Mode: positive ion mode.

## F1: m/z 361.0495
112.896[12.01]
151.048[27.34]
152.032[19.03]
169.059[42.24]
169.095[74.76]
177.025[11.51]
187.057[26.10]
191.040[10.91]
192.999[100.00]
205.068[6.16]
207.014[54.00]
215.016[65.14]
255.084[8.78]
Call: Candidate ion formulas, none certain: C10H14N2NaO11+ 0.17. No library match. Retention time: 39 s.

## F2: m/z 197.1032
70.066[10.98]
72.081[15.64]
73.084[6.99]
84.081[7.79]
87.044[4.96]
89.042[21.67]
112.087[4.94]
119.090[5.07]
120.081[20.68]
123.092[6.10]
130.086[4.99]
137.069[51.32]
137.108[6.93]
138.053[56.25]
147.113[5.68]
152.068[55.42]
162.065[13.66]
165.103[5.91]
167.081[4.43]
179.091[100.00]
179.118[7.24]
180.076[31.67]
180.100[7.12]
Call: Losses from the precursor: NH3 to 180.076, H2O + NH3 to 162.065. Low-mass fragments fit 123.092 C7H11N2+, 120.081 C8H10N+, 84.081 C5H10N+, 72.081 C4H10N+, 70.066 C4H8N+. No confident formula. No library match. Retention time: 42 s.

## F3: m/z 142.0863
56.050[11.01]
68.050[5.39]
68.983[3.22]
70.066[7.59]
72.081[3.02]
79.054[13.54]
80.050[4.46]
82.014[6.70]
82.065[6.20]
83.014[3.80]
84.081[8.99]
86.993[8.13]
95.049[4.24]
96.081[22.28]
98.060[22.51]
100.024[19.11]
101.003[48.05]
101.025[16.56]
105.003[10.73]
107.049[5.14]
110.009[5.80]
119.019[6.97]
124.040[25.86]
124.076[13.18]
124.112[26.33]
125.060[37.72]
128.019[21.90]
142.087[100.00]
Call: The ion is C7H12NO2+. Retention time: 43 s.

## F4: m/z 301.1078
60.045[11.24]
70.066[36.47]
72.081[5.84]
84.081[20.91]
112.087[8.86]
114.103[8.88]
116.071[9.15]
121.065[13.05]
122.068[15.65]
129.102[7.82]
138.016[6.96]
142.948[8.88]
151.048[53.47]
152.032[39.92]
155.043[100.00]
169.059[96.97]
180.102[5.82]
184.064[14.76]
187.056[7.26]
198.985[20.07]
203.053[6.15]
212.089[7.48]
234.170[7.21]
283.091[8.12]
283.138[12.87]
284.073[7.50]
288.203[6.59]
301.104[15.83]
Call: Low-mass fragments fit 129.102 C6H13N2O+, 121.065 C8H9O+, 116.071 C5H10NO2+, 114.103 C5H12N3+, 112.087 C5H10N3+, 84.081 C5H10N+, 72.081 C4H10N+, 70.066 C4H8N+, 60.045 C2H6NO+. No confident formula. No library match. Retention time: 44 s.

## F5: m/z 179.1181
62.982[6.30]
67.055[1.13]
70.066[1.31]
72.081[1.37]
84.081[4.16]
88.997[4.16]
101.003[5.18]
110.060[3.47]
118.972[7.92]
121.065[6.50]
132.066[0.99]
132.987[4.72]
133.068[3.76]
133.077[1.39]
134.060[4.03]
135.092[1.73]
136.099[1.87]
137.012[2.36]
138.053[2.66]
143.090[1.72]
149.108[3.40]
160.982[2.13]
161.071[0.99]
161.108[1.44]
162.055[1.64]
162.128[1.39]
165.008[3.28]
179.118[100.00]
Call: Ion formula probably C10H15N2O+. Retention time: 44 s.

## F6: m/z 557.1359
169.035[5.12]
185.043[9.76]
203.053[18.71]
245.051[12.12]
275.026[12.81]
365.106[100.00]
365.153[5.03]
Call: Ion formula probably C18H30NaO18+. Retention time: 49 s.
Peaks:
  169.035 = C4H9O7+
  185.043 = C6H10NaO5+
  203.053 = C6H12NaO6+
  245.051 = C6H13O10+
  275.026 = C6H11O12+
  365.106 = C12H22NaO11+

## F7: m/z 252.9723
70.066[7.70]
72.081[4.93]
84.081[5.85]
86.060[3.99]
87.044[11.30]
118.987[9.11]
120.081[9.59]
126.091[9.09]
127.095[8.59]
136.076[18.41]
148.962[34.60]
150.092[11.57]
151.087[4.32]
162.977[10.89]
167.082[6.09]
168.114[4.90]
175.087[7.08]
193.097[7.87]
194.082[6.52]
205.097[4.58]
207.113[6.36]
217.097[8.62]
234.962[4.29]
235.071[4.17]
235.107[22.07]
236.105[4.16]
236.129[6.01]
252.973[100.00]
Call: Losses from the precursor: H2O to 234.962. No confident formula. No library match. Retention time: 52 s.

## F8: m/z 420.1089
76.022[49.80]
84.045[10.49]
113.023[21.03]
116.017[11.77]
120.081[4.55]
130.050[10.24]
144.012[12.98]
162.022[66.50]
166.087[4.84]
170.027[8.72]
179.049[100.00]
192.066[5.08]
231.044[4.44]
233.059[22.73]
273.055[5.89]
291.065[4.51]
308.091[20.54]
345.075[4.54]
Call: Ion C15H22N3O9S+, likely [M+H]+ of C15H21N3O9S; structure open. This scan alone may not settle the call. Retention time: 63 s.
Peaks:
  76.022 = C2H6NS+
  84.045 = C4H6NO+
  113.023 = C5H5O3+
  116.017 = C4H6NOS+
  120.081 = C8H10N+
  130.050 = C5H8NO3+
  144.012 = C5H6NO2S+
  162.022 = C5H8NO3S+
  166.087 = C9H12NO2+
  170.027 = C7H8NO2S+
  192.066 = C10H10NO3+
  231.044 = C8H11N2O4S+
  233.059 = C8H13N2O4S+
  273.055 = C10H13N2O5S+
  291.065 = C10H15N2O6S+
  308.091 = C10H18N3O6S+
  345.075 = C13H17N2O7S+ (loss of C2H5NO2)

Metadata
MS platform: Q Exactive
Study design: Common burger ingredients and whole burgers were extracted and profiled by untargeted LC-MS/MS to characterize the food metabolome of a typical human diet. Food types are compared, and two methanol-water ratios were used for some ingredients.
Sample: material: Fries; method: reverse phase C18, positive ESI, Q Exactive; extract: methanol-water 1:1
Project: Burger ingredients common human diet
Repository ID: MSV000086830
